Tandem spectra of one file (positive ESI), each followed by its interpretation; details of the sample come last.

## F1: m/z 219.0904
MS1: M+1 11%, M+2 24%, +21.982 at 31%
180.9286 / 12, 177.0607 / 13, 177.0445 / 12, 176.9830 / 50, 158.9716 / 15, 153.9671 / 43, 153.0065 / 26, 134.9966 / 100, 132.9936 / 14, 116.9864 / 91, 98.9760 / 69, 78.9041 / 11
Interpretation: Reads as calcium adduct ion (CaC8H19O4+). Estimated probability 0.91. RT 77 s.

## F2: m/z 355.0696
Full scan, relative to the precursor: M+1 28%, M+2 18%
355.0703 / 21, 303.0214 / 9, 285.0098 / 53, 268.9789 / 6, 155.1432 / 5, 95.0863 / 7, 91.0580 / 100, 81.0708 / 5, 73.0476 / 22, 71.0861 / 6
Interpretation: Likely siloxane background ion. Estimated probability 0.95. RT 78 s.

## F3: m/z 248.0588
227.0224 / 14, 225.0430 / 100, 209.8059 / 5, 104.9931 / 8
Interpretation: Likely siloxane background ion. Estimated probability 0.95. RT 78 s.

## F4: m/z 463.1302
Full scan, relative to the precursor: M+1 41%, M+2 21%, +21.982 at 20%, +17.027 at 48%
359.0282 / 22, 355.0713 / 16, 299.0621 / 100 (C16H13NO3S+•), 285.0109 / 15, 241.2745 / 12, 225.0431 / 41, 223.0634 / 44 (C14H9NO2+•), 220.8259 / 11, 169.1140 / 12 (C9H14FN2+), 167.0558 / 32, 154.1583 / 13, 91.0580 / 58 (C4H11S+), 56.8889 / 9, 52.9623 / 9
Interpretation: Best ion formula, uncertain: C23H22F3N2O3S+. Class: Organooxygen compounds. Estimated probability 0.90. RT 78 s.

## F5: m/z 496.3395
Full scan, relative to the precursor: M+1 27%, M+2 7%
341.0600 / 10, 184.0734 / 100 (C5H15NO4P+), 157.0324 / 9, 150.0168 / 8, 123.8964 / 8, 73.8917 / 7
Interpretation: Best ion formula, uncertain: C24H51NO7P+. Class: Glycerophospholipids. Estimated probability 0.74. RT 78 s.

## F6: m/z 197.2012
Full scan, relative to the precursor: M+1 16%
197.2012 / 100 (precursor), 131.9837 / 7, 110.9641 / 6, 100.1127 / 10 (C6H14N+), 98.0970 / 14 (C6H12N+), 93.0084 / 6, 71.0863 / 17 (C5H11+)
Interpretation: Best ion formula, uncertain: C12H25N2+. Estimated probability 0.81. RT 78 s.

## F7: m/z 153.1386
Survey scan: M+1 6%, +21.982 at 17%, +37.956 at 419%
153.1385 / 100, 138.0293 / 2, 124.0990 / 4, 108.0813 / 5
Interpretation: The ion is C9H17N2+. RT 78 s.

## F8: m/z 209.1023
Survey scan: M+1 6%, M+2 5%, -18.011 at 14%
209.1021 / 10 (precursor), 169.0348 / 5, 167.0554 / 100 (C5H11O6+), 149.0448 / 11 (C5H9O5+)
Interpretation: Best ion formula, uncertain: C8H17O6+. Estimated probability 0.56. RT 79 s.
Structure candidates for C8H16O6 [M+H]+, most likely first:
  0.19 propan-2-yl (2S,3R,4R)-2,3,4,5-tetrahydroxypentanoate, CC(C)OC(=O)C(O)C(O)C(O)CO
  0.81 something else

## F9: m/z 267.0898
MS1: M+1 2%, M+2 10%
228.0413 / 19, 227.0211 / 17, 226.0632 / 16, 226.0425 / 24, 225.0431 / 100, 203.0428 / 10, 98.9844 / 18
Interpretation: Likely siloxane background ion. Estimated probability 0.95. RT 80 s.

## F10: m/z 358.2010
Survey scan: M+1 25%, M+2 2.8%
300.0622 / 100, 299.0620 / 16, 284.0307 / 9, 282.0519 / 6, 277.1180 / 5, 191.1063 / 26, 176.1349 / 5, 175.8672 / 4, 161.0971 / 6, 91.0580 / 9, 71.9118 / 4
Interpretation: Best ion formula, uncertain: C21H28NO4+. Some main peaks are unassigned, so the spectrum may be mixed. RT 80 s.

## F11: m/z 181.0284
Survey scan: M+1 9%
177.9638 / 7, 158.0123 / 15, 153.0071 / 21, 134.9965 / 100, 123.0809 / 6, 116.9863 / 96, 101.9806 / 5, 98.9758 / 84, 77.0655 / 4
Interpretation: Reads as calcium adduct ion (CaC6H9N2O2+). Estimated probability 0.89. RT 80 s.

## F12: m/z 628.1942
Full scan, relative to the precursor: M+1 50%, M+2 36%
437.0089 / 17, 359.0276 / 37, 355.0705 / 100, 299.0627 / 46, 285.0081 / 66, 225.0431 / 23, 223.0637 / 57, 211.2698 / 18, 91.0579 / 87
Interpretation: Likely siloxane background ion. Estimated probability 0.95. RT 80 s.

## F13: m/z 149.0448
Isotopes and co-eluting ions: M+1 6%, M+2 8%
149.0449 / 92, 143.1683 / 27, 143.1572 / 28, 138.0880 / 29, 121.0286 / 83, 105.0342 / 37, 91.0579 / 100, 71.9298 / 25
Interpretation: The ion is C5H9O5+. This ion alone may not settle the call. RT 81 s.

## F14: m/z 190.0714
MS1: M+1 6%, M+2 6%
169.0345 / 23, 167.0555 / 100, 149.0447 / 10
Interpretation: Likely siloxane background ion. Estimated probability 0.95. RT 81 s.

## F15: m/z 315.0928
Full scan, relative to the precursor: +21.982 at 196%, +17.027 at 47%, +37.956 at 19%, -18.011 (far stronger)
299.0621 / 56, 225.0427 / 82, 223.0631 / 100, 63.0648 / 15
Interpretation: Likely siloxane background ion. Estimated probability 0.95. RT 81 s.

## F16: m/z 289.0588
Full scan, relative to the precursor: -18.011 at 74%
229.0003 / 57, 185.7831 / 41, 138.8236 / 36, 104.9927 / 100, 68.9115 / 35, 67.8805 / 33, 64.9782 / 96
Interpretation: Best ion formula, uncertain: C11H14ClN2O5+. This scan alone may not settle the call. RT 81 s.

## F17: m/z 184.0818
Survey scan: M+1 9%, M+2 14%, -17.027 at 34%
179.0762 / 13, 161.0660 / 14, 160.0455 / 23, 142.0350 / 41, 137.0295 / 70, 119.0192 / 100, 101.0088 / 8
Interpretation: Reads as magnesium adduct ion (MgC7H14NO3+). Estimated probability 0.67. RT 82 s.

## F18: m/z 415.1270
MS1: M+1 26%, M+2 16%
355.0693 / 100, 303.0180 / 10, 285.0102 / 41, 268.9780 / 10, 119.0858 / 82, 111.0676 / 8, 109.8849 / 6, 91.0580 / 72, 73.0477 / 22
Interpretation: Likely siloxane background ion. Estimated probability 0.95. RT 82 s.

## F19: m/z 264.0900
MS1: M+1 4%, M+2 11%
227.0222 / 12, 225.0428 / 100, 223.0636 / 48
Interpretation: Likely siloxane background ion. Estimated probability 0.95. RT 82 s.

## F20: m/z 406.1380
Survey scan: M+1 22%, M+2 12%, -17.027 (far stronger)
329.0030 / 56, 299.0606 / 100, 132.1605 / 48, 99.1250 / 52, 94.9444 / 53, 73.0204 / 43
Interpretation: Likely siloxane background ion. This scan alone may not settle the call. Estimated probability 0.93. RT 82 s.

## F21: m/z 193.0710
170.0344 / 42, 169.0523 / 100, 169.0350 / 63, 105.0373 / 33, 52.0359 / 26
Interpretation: Best ion formula, uncertain: C7H13O6+. Some main peaks are unassigned, so the spectrum may be mixed. The spectrum may be mixed. RT 82 s.

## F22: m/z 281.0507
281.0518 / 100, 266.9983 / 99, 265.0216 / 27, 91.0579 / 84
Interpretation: Likely siloxane background ion. Estimated probability 0.95. RT 83 s.

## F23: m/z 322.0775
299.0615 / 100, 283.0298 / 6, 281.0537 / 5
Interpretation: Likely siloxane background ion. Estimated probability 0.95. RT 83 s.

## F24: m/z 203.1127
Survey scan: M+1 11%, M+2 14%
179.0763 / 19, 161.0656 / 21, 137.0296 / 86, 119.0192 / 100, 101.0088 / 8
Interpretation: Reads as magnesium adduct ion (MgC8H19O4+). Estimated probability 0.80. RT 83 s.

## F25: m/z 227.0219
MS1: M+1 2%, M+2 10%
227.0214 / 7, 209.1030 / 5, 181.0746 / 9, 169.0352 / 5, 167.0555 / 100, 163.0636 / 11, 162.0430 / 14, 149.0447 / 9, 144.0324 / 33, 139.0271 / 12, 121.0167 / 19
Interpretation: Likely siloxane background ion. Estimated probability 0.95. RT 84 s.

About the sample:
Sample origin: Homo sapiens
Mass spectrometer: Thermo Scientific Q Exactive Orbitrap
Study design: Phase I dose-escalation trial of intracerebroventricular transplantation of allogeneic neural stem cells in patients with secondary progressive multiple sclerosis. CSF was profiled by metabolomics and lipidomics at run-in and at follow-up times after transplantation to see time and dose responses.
Material: cerebrospinal fluid
Treatment: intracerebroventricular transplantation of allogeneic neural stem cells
Time: 1 month after transplantation
Method: lipidomics positive mode
Clinical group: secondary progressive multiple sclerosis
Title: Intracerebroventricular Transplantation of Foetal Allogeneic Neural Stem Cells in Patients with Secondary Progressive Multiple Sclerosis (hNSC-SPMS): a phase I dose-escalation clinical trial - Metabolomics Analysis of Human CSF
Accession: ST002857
